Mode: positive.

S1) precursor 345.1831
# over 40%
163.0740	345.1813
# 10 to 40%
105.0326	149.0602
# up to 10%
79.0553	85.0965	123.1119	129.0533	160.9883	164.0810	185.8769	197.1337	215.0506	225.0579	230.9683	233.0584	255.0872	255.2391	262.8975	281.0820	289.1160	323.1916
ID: Tentative composition C17H22FN6O+. Class: Nucleoside and nucleotide analogues. It comes off at 343 s.
Assigned peaks: 345.1813: precursor; 233.0584: C9H6FN6O+; 197.1337: C12H18FO+; 164.0810: C8H10N3O+; 105.0326: C7H5O+; 79.0553: C3H8FO+
Candidates for C17H21FN6O [M+H]+, with the chance of each: Nc1nc(N2CC(F)(C3CC3)C2)c2ncn(C3C=CC(CO)C3)c2n1 (38%); something else (62%)

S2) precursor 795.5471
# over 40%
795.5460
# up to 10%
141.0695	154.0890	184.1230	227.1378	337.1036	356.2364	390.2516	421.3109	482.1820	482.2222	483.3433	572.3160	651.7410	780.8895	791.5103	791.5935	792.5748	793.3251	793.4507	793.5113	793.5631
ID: Tentative composition C39H80NaO14+. Another ion of the same compound would help confirm this. It comes off at 344 s.

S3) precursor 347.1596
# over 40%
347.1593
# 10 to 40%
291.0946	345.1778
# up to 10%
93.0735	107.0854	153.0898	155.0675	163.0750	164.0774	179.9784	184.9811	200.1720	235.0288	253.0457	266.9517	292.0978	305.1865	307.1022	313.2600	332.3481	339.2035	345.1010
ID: Tentative composition C14H29NaO6P+. A better scan would help confirm this. It comes off at 345 s.

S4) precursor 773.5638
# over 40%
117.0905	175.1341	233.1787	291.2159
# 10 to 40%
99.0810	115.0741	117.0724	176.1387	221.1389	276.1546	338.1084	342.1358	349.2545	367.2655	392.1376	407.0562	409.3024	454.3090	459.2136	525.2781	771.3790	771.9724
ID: Tentative composition C39H81O14+. A better scan would help confirm this. It comes off at 345 s.

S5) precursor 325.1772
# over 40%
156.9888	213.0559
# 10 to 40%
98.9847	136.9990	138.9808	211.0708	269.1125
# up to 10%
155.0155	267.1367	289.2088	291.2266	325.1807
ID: Tentative composition C14H30O6P+. A better scan would help confirm this. It comes off at 346 s.
Assigned peaks: 325.1807: precursor; 267.1367: C11H24O5P+ (C3H6O lost); 156.9888: C2H6O6P+; 136.9990: C3H6O4P+; 98.9847: H4O4P+

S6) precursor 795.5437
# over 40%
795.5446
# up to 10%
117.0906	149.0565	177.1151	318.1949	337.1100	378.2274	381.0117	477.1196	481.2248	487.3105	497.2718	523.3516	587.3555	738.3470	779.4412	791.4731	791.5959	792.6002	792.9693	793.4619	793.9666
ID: Tentative composition C39H80NaO14+. Another ion of the same compound would help confirm this. It comes off at 347 s.

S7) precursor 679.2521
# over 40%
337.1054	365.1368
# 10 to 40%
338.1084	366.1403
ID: Tentative composition C38H40NaO10+. Another ion of the same compound would help confirm this. It comes off at 348 s.

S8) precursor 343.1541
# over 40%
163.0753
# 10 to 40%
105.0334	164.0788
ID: Likely Di(propylene glycol) dibenzoate, CC(COCC(C)OC(=O)c1ccccc1)OC(=O)c1ccccc1 or a close isomer (C20H22O5, [M+H]+). Class: Benzene and substituted derivatives. It comes off at 349 s.
Assigned peaks: 163.0753: C10H11O2+; 105.0334: C7H5O+
Candidates for C20H22O5 [M+H]+, with the chance of each: Di(propylene glycol) dibenzoate, CC(COCC(C)OC(=O)c1ccccc1)OC(=O)c1ccccc1 (34%); 2-(2-benzoyloxypropoxy)propyl benzoate, CC(COC(=O)c1ccccc1)OCC(C)OC(=O)c1ccccc1 (11%); 3-(3-benzoyloxypropoxy)propyl benzoate, O=C(OCCCOCCCOC(=O)c1ccccc1)c1ccccc1 (10%); 2-(1-benzoyloxypropan-2-yloxy)propyl benzoate, CC(COC(=O)c1ccccc1)OC(C)COC(=O)c1ccccc1 (9%); something else (36%)

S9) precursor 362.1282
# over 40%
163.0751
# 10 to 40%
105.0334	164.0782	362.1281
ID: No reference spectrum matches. No confident formula. It comes off at 349 s.

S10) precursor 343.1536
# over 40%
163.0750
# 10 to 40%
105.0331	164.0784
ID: Likely Di(propylene glycol) dibenzoate, CC(COCC(C)OC(=O)c1ccccc1)OC(=O)c1ccccc1 or a close isomer (C20H22O5, [M+H]+). Class: Benzene and substituted derivatives. It comes off at 350 s.
Assigned peaks: 163.0750: C10H11O2+; 105.0331: C7H5O+
Candidates for C20H22O5 [M+H]+, with the chance of each: Di(propylene glycol) dibenzoate, CC(COCC(C)OC(=O)c1ccccc1)OC(=O)c1ccccc1 (34%); 2-(2-benzoyloxypropoxy)propyl benzoate, CC(COC(=O)c1ccccc1)OCC(C)OC(=O)c1ccccc1 (11%); 3-(3-benzoyloxypropoxy)propyl benzoate, O=C(OCCCOCCCOC(=O)c1ccccc1)c1ccccc1 (10%); 2-(1-benzoyloxypropan-2-yloxy)propyl benzoate, CC(COC(=O)c1ccccc1)OC(C)COC(=O)c1ccccc1 (9%); something else (36%)

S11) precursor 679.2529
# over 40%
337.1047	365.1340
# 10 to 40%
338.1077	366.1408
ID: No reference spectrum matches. Tentative formulas, best first: C26H44N2NaO17+ (score 0.09, explains 88%). It comes off at 352 s.

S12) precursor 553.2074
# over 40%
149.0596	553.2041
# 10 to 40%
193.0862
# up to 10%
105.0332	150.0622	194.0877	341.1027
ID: Tentatively bis[2-(2-benzoyloxyethoxy)ethyl] hexanedioate, O=C(CCCCC(=O)OCCOCCOC(=O)c1ccccc1)OCCOCCOC(=O)c1ccccc1 (C28H34O10, [M+Na]+). It comes off at 356 s.
Assigned peaks: 553.2041: precursor; 341.1027: C19H17O6+; 193.0862: C11H13O3+; 149.0596: C9H9O2+; 105.0332: C7H5O+
Candidates for C28H34O10 [M+Na]+, with the chance of each: bis[2-(2-benzoyloxyethoxy)ethyl] hexanedioate, O=C(CCCCC(=O)OCCOCCOC(=O)c1ccccc1)OCCOCCOC(=O)c1ccccc1 (53%); something else (47%)

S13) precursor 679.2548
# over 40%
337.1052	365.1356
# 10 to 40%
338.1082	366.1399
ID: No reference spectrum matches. Tentative formulas, best first: C28H43N2O17+ (score 0.18, explains 87%). It comes off at 356 s.

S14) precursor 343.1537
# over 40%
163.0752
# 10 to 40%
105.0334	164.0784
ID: Likely Di(propylene glycol) dibenzoate, CC(COCC(C)OC(=O)c1ccccc1)OC(=O)c1ccccc1 or a close isomer (C20H22O5, [M+H]+). Class: Benzene and substituted derivatives. It comes off at 358 s.
Assigned peaks: 163.0752: C10H11O2+; 105.0334: C7H5O+
Candidates for C20H22O5 [M+H]+, with the chance of each: Di(propylene glycol) dibenzoate, CC(COCC(C)OC(=O)c1ccccc1)OC(=O)c1ccccc1 (34%); 2-(2-benzoyloxypropoxy)propyl benzoate, CC(COC(=O)c1ccccc1)OCC(C)OC(=O)c1ccccc1 (11%); 3-(3-benzoyloxypropoxy)propyl benzoate, O=C(OCCCOCCCOC(=O)c1ccccc1)c1ccccc1 (10%); 2-(1-benzoyloxypropan-2-yloxy)propyl benzoate, CC(COC(=O)c1ccccc1)OC(C)COC(=O)c1ccccc1 (9%); something else (36%)

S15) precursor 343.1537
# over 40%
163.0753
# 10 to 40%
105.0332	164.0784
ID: Likely Di(propylene glycol) dibenzoate, CC(COCC(C)OC(=O)c1ccccc1)OC(=O)c1ccccc1 or a close isomer (C20H22O5, [M+H]+). Class: Benzene and substituted derivatives. It comes off at 358 s.
Assigned peaks: 163.0753: C10H11O2+; 105.0332: C7H5O+
Candidates for C20H22O5 [M+H]+, with the chance of each: Di(propylene glycol) dibenzoate, CC(COCC(C)OC(=O)c1ccccc1)OC(=O)c1ccccc1 (34%); 2-(2-benzoyloxypropoxy)propyl benzoate, CC(COC(=O)c1ccccc1)OCC(C)OC(=O)c1ccccc1 (11%); 3-(3-benzoyloxypropoxy)propyl benzoate, O=C(OCCCOCCCOC(=O)c1ccccc1)c1ccccc1 (10%); 2-(1-benzoyloxypropan-2-yloxy)propyl benzoate, CC(COC(=O)c1ccccc1)OC(C)COC(=O)c1ccccc1 (9%); something else (36%)

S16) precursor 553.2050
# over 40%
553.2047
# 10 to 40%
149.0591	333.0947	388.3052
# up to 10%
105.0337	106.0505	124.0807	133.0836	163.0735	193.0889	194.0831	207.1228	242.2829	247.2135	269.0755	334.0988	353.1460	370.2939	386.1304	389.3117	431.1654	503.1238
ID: Tentative composition C28H34NaO10+. A better scan would help confirm this. It comes off at 360 s.

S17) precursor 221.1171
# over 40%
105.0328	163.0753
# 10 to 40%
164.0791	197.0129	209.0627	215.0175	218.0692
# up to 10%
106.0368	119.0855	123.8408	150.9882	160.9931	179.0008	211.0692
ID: Ion C13H17O3+, likely [M+H]+ of C13H16O3; structure open. Class: Benzene and substituted derivatives. It comes off at 361 s.
Assigned peaks: 163.0753: C10H11O2+ (C3H6O lost); 119.0855: C9H11+; 105.0328: C7H5O+

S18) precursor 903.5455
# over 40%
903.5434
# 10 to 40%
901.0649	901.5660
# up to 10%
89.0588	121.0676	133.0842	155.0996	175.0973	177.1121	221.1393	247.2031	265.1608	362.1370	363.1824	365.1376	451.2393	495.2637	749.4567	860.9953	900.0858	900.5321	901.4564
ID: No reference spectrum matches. No confident formula. Low-mass fragments fit 89.0588 C4H9O2+. It comes off at 363 s.

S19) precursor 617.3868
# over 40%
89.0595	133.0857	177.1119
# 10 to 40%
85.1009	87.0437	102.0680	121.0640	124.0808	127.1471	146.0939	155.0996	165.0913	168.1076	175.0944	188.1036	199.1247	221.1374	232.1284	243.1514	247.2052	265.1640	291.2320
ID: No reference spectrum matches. No confident formula. Low-mass fragments fit 127.1471 C9H19+, 89.0595 C4H9O2+, 87.0437 C4H7O2+, 85.1009 C6H13+. Possible markers: 89.0595 (polyethylene glycol unit). It comes off at 364 s.

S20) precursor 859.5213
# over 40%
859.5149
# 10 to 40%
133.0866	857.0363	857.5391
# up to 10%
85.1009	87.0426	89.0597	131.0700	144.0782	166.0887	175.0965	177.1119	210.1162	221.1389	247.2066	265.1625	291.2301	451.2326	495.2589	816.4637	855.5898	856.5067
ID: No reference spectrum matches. No confident formula. Low-mass fragments fit 133.0866 C6H13O3+, 89.0597 C4H9O2+, 85.1009 C6H13+. Possible markers: 133.0866 (polyethylene glycol unit), 89.0597 (polyethylene glycol unit). It comes off at 365 s.

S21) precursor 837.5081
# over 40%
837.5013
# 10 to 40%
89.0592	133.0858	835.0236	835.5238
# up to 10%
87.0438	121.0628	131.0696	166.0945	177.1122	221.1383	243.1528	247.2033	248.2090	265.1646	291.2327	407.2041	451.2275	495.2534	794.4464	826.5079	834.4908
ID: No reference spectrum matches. No confident formula. Low-mass fragments fit 133.0858 C6H13O3+, 89.0592 C4H9O2+, 87.0438 C4H7O2+. Possible markers: 133.0858 (polyethylene glycol unit), 89.0592 (polyethylene glycol unit). It comes off at 365 s.

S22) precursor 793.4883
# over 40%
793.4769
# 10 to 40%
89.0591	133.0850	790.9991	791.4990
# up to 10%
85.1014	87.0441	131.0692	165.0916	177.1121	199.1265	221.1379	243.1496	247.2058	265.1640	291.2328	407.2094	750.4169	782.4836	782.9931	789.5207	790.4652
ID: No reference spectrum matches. No confident formula. Low-mass fragments fit 165.0916 C10H13O2+, 89.0591 C4H9O2+, 87.0441 C4H7O2+, 85.1014 C6H13+. Possible markers: 89.0591 (polyethylene glycol unit). It comes off at 366 s.

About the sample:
Species: Homo sapiens
MS platform: maXis
Preparation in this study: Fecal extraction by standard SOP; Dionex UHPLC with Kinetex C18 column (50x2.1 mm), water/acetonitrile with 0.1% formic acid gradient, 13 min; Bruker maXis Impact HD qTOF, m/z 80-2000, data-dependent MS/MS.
Material: feces
Study: Danone fermentation study
Tags: fecal, fermentation, fermented foods
